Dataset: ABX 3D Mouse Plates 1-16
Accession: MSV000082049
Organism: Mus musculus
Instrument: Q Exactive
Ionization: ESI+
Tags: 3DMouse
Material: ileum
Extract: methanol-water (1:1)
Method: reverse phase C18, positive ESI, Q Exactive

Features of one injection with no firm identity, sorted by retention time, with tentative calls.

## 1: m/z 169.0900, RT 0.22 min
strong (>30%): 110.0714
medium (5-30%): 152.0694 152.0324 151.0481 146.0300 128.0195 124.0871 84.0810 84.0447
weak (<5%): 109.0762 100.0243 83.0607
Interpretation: Unknown.

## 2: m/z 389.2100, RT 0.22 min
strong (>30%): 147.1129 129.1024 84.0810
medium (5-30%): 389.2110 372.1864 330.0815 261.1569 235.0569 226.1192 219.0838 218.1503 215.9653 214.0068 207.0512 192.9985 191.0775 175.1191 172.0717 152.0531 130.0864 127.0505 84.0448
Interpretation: Small ions: 172.0717 C6H10N3O3+, 147.1129 C6H15N2O2+, 130.0864 C6H12NO2+, 129.1024 C6H13N2O+, 127.0505 C5H7N2O2+, 84.0810 C5H10N+, 84.0448 C4H6NO+. Possible markers: 84.0810 (lysine or pipecolate immonium).

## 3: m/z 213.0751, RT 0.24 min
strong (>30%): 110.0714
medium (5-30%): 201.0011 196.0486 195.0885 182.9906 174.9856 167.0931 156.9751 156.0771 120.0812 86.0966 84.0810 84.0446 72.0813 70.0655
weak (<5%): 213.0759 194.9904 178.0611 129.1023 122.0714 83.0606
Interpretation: Tentatively Arginine, NC(N)=NCCCC(N)C(=O)O or a related isomer (C6H14N4O2, [M+K]+). (p = 0.57).
Chance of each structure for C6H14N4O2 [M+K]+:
  33% Arginine, NC(N)=NCCCC(N)C(=O)O
  67% not listed
Peak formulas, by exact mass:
  70.0655 C4H8N+
  72.0813 C4H10N+
  84.0446 C4H6NO+
  84.0810 C5H10N+
  86.0966 C5H12N+
  110.0714 C5H8N3+
  122.0714 C6H8N3+ loss of H6KNO2
  129.1023 C6H13N2O+ loss of HKN2O
  156.0771 C6H10N3O2+ loss of H4KN
  196.0486 C6H11KN3O2+ loss of NH3
  213.0759 C6H14KN4O2+ precursor
